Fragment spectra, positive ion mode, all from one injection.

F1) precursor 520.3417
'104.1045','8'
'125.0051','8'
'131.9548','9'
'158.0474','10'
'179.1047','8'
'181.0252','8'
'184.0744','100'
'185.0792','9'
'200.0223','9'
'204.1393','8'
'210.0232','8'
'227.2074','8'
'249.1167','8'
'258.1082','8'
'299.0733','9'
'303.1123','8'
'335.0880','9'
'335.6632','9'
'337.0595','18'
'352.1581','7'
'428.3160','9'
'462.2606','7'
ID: Tentatively the lipid LPC 18:2 (C26H50NO7P, [M+H]+). RT 5.9 min.
Assigned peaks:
  m/z 181.0252 C5H10O5P+
  m/z 184.0744 C12H10NO+
  m/z 204.1393 C13H18NO+
  m/z 258.1082 C8H21NO6P+
  m/z 462.2606 C22H41NO7P+

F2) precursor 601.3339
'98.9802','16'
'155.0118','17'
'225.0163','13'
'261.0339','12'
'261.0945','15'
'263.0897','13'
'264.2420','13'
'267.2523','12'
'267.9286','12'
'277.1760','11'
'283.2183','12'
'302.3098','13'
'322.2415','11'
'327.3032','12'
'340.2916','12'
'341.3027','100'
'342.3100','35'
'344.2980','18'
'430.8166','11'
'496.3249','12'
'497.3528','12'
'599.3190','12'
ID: Tentatively the lipid LPI 18:0 (C27H53O12P, [M+H]+). RT 6.3 min.

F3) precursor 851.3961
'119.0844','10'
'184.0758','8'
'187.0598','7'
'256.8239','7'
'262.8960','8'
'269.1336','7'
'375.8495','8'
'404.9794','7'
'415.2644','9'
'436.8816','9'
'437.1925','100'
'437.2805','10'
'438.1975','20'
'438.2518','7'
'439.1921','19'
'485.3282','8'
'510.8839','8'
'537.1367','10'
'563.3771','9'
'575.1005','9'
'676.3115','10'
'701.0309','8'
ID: Ion formula probably C48H60NaO12+. This scan alone may not settle the call. RT 5.4 min.
Assigned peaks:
  m/z 119.0844 C9H11+
  m/z 187.0598 C8H11O5+
  m/z 269.1336 C21H17+

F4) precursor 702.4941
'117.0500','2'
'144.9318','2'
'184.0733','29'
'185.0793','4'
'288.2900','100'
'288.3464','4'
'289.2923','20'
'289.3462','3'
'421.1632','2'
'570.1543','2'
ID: Ion formula probably C41H68NO8+. This scan alone may not settle the call. RT 5.4 min.
Assigned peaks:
  m/z 184.0733 C9H12O4+•
  m/z 288.2900 C17H38NO2+

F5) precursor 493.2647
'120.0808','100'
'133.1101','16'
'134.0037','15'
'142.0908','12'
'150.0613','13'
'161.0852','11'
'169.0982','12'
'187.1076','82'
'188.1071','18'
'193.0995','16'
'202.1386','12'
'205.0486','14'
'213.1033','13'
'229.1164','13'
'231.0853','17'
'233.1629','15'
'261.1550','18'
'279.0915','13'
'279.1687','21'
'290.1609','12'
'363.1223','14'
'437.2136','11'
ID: Ion formula probably C24H37N4O7+. RT 3.6 min.
Assigned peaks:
  m/z 120.0808 C8H10N+
  m/z 187.1076 C8H15N2O3+
  m/z 188.1071 C12H14NO+
  m/z 205.0486 C11H9O4+
  m/z 213.1033 C13H13N2O+
  m/z 231.0853 C10H15O6+
  m/z 261.1550 C10H21N4O4+
  m/z 279.0915 C8H15N4O7+
  m/z 279.1687 C15H23N2O3+
  m/z 290.1609 C13H24NO6+
  m/z 437.2136 C21H31N3O7+•

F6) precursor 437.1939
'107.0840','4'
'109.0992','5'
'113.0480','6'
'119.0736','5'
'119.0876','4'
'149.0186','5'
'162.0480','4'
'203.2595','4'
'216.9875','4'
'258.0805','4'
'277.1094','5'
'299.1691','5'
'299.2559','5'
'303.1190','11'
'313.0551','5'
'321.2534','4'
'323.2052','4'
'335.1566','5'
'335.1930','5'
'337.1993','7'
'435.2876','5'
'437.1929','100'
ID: Ion formula probably C24H30NaO6+. This scan alone may not settle the call. RT 5.6 min.

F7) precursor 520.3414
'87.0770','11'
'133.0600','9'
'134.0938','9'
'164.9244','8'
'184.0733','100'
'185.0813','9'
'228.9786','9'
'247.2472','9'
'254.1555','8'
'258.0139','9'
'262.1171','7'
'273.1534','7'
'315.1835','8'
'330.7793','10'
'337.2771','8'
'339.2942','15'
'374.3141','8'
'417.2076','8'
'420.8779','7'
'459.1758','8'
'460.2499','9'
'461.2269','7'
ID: Tentatively the lipid LPC 18:2 (C26H50NO7P, [M+H]+). This scan alone may not settle the call. RT 5.9 min.
Assigned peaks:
  m/z 184.0733 C5H15NO4P+
  m/z 185.0813 C9H13O4+

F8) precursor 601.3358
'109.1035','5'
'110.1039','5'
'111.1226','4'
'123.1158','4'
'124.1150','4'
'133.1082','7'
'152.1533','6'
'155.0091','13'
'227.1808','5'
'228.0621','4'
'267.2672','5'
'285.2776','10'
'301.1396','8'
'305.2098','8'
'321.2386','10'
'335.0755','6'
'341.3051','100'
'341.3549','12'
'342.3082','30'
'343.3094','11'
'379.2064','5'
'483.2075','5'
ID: Likely the lipid LPI 18:0 (C27H53O12P, [M+H]+). RT 6.4 min.
Assigned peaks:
  m/z 123.1158 C9H15+
  m/z 155.0091 C3H8O5P+
  m/z 267.2672 C18H35O+
  m/z 285.2776 C18H37O2+
  m/z 301.1396 C11H26O7P+
  m/z 305.2098 C19H29O3+
  m/z 335.0755 C9H20O11P+
  m/z 341.3051 C21H41O3+

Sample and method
Organism listed for the study: Pseudomonas aeruginosa group
Acquired on: maXis
Setting: pH 6.5
Material: sputum culture in artificial CF medium
Health: cystic fibrosis
Dataset: WinCF pH Experiments
Accession: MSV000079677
